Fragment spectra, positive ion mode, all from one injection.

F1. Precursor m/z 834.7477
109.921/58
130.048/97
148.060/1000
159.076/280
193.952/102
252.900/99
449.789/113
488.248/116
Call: Low-mass fragments fit 159.076 C6H11N2O3+, 148.060 C5H10NO4+. Formula: undetermined. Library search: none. tR 0.8 min.

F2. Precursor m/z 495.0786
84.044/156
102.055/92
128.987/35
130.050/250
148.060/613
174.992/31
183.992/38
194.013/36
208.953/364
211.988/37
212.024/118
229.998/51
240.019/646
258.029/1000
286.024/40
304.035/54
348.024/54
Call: Low-mass fragments fit 148.060 C5H10NO4+, 130.050 C5H8NO3+, 102.055 C4H8NO2+, 84.044 C4H6NO+. Often a marker: 84.044 (glutamate or glutamine fragment); isomers are possible. Formula: undetermined. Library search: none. tR 0.8 min.

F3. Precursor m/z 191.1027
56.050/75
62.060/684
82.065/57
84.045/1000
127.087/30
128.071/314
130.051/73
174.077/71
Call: Tentatively n5-(2-hydroxyethyl)-l-glutamine, NC(CCC(=O)NCCO)C(=O)O (C7H14N2O4, [M+H]+). Class: Carboxylic acids and derivatives. tR 0.8 min.
Possible structures for C7H14N2O4 [M+H]+ (probability): 0.56 n5-(2-hydroxyethyl)-l-glutamine, NC(CCC(=O)NCCO)C(=O)O; 0.04 2-amino-5-(2-aminoethoxy)-5-oxopentanoic acid, NCCOC(=O)CCC(N)C(=O)O; 0.40 none of these
Assigned peaks: 130.051 C5H8NO3+; 128.071 C6H10NO2+; 84.045 C4H6NO+; 82.065 C5H8N+; 62.060 C2H8NO+; 56.050 C3H6N+

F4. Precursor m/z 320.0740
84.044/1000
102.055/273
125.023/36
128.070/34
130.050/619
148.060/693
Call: Tentative composition C13H15NNaO7+. Another ion of the same compound would help confirm this. tR 0.8 min.
Assigned peaks: 148.060 C5H10NO4+; 130.050 C5H8NO3+; 102.055 C4H8NO2+; 84.044 C4H6NO+

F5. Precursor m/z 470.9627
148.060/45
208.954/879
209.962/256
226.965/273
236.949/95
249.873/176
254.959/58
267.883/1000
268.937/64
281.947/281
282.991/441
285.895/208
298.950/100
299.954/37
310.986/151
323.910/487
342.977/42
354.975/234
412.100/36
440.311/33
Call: Likely inorganic or metal-containing ion. tR 0.8 min.

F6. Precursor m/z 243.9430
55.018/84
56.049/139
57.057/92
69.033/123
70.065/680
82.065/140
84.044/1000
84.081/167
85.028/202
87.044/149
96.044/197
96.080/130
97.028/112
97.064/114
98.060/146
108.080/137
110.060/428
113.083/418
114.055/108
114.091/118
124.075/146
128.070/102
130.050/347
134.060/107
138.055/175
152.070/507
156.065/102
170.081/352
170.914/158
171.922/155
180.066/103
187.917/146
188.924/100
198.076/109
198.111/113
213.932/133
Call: Precursor loses CH2O to 213.932. Formula: undetermined. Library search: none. tR 0.9 min.

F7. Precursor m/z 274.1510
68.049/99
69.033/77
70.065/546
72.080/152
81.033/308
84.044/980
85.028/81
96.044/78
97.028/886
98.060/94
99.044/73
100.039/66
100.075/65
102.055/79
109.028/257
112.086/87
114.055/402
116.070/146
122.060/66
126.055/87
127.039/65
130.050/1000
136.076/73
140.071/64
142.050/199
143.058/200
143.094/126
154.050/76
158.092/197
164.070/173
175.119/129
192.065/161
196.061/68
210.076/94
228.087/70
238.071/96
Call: Tentative composition C10H20N5O4+. Another ion of the same compound would help confirm this. tR 0.9 min.
Assigned peaks: 175.119 C6H15N4O2+; 158.092 C6H12N3O2+; 154.050 C7H8NO3+; 142.050 C6H8NO3+; 140.071 C7H10NO2+; 136.076 C8H10NO+; 130.050 C5H8NO3+; 127.039 C6H7O3+; 126.055 C6H8NO2+; 122.060 C7H8NO+; 116.070 C5H10NO2+; 114.055 C5H8NO2+; 112.086 C5H10N3+; 109.028 C6H5O2+; 102.055 C4H8NO2+; 100.075 C5H10NO+; 100.039 C4H6NO2+; 99.044 C5H7O2+; 98.060 C5H8NO+; 97.028 C5H5O2+; 96.044 C5H6NO+; 85.028 C4H5O2+; 84.044 C4H6NO+; 81.033 C5H5O+; 72.080 C4H10N+; 70.065 C4H8N+; 69.033 C4H5O+; 68.049 C4H6N+

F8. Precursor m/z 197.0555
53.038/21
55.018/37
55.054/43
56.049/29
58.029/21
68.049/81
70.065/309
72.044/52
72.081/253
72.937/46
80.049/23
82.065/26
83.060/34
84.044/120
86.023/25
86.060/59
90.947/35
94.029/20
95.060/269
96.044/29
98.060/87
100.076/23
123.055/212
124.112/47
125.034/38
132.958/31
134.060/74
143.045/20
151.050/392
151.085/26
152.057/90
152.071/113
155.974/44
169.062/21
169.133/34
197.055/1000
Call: Ion C8H9N2O4+, likely [M+H]+ of C8H8N2O4; structure open. This scan alone may not settle the call. tR 0.9 min.
Assigned peaks: 197.055 C8H9N2O4+ (precursor); 152.057 C7H8N2O2+•; 151.050 C7H7N2O2+; 143.045 C5H7N2O3+; 125.034 C5H5N2O2+; 123.055 C6H7N2O+; 98.060 C5H8NO+; 96.044 C5H6NO+; 95.060 C5H7N2+; 94.029 C5H4NO+; 86.023 C3H4NO2+; 84.044 C4H6NO+; 83.060 C4H7N2+; 82.065 C5H8N+; 80.049 C5H6N+; 72.044 C3H6NO+; 68.049 C4H6N+; 58.029 C2H4NO+; 56.049 C3H6N+; 55.054 C4H7+; 55.018 C3H3O+; 53.038 C4H5+

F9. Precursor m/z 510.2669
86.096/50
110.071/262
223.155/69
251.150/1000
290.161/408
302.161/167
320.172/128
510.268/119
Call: Low-mass fragments fit 110.071 C5H8N3+, 86.096 C5H12N+. Often a marker: 110.071 (histidine immonium); isomers are possible. Formula: undetermined. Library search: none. tR 0.9 min.

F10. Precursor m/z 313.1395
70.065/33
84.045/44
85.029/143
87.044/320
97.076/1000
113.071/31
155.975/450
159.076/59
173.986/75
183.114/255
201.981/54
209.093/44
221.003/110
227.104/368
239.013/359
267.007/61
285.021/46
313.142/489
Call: Low-mass fragments fit 159.076 C6H11N2O3+, 97.076 C5H9N2+, 87.044 C4H7O2+, 85.029 C4H5O2+. Formula: undetermined. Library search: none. tR 0.9 min.

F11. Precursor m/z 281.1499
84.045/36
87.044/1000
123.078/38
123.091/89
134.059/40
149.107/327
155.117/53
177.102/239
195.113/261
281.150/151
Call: Precursor loses C5H8O4 to 149.107. Formula candidates: C14H21N2O4+ (81% of fragment height). The first would be C14H20N2O4 as [M+H]+. If C14H21N2O4+: fragments: 195.113 C10H15N2O2+, 177.102 C10H13N2O+, 155.117 C8H15N2O+, 149.107 C9H13N2+, 123.091 C7H11N2+, 87.044 C4H7O2+. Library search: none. tR 0.9 min.

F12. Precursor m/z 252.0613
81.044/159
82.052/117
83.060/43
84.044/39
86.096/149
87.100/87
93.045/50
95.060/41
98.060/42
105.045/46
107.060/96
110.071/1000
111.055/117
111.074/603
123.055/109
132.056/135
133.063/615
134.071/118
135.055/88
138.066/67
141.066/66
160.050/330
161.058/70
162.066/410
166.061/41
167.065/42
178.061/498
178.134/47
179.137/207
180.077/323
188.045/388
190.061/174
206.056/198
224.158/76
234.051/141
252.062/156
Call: Ion C10H10N3O5+, likely [M+H]+ of C10H9N3O5; structure open. tR 0.9 min.
Assigned peaks: 252.062 C10H10N3O5+ (precursor); 234.051 C10H8N3O4+; 206.056 C9H8N3O3+; 190.061 C9H8N3O2+; 188.045 C9H6N3O2+; 180.077 C8H10N3O2+; 178.061 C8H8N3O2+; 166.061 C7H8N3O2+; 162.066 C8H8N3O+; 160.050 C8H6N3O+; 138.066 C6H8N3O+; 135.055 C7H7N2O+; 134.071 C7H8N3+; 133.063 C7H7N3+•; 132.056 C7H6N3+; 123.055 C6H7N2O+; 111.055 C5H7N2O+; 107.060 C6H7N2+; 105.045 C6H5N2+; 95.060 C5H7N2+; 93.045 C5H5N2+; 83.060 C4H7N2+; 81.044 C4H5N2+

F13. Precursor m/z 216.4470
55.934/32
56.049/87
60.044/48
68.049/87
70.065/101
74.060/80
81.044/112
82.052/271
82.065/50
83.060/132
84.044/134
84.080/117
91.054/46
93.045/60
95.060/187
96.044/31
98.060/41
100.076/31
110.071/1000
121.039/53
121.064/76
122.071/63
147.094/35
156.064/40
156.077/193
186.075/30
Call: Formula: undetermined. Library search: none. tR 1.1 min.

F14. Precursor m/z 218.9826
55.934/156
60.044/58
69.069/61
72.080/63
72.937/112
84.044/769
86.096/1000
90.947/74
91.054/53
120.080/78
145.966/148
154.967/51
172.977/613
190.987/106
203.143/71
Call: Precursor loses CO to 190.987, CH2O2 to 172.977. Formula: undetermined. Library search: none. tR 1.1 min.

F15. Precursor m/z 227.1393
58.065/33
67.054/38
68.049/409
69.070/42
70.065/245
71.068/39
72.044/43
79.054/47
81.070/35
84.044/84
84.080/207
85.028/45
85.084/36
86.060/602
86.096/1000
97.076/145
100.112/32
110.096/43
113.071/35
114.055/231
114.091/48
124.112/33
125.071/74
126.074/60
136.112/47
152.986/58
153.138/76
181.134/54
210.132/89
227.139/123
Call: Tentatively cyclo(L-Leu-L-4-Hyp), CC(C)CC1NC(=O)C2CC(O)CN2C1=O or a related isomer (C11H18N2O3, [M+H]+). Class: Carboxylic acids and derivatives. tR 1.2 min.
Possible structures for C11H18N2O3 [M+H]+ (probability): 0.41 cyclo(L-Leu-L-4-Hyp), CC(C)CC1NC(=O)C2CC(O)CN2C1=O; 0.26 CC(C)CC1NC(=O)C2C(O)CCN2C1=O; 0.05 CCC(C)C1NC(=O)C2C(O)CCN2C1=O; 0.04 CCC(C)C1NC(=O)C2CCC(O)N2C1=O; 0.03 CC(C)CC1N=C(O)C2CCC(O)N2C1=O; 0.21 none of these
Assigned peaks: 227.139 C11H19N2O3+ (precursor); 181.134 C10H17N2O+; 153.138 C9H17N2+; 136.112 C9H14N+; 125.071 C6H9N2O+; 114.091 C6H12NO+; 114.055 C5H8NO2+; 110.096 C7H12N+; 97.076 C5H9N2+; 86.096 C5H12N+; 86.060 C4H8NO+; 85.028 C4H5O2+; 84.080 C5H10N+; 84.044 C4H6NO+; 79.054 C6H7+; 72.044 C3H6NO+; 70.065 C4H8N+; 69.070 C5H9+; 68.049 C4H6N+

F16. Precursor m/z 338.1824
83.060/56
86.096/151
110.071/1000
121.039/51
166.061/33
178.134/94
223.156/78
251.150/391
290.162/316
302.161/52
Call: Tentative composition C15H24N5O4+. tR 1.2 min.
Assigned peaks: 302.161 C15H20N5O2+; 290.162 C14H20N5O2+; 251.150 C12H19N4O2+; 223.156 C11H19N4O+; 178.134 C10H16N3+; 121.039 C6H5N2O+; 110.071 C5H8N3+; 86.096 C5H12N+; 83.060 C4H7N2+

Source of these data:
Organism or sample type: Amycolatopsis japonicum
Acquired on: Orbitrap ID-X
Preparation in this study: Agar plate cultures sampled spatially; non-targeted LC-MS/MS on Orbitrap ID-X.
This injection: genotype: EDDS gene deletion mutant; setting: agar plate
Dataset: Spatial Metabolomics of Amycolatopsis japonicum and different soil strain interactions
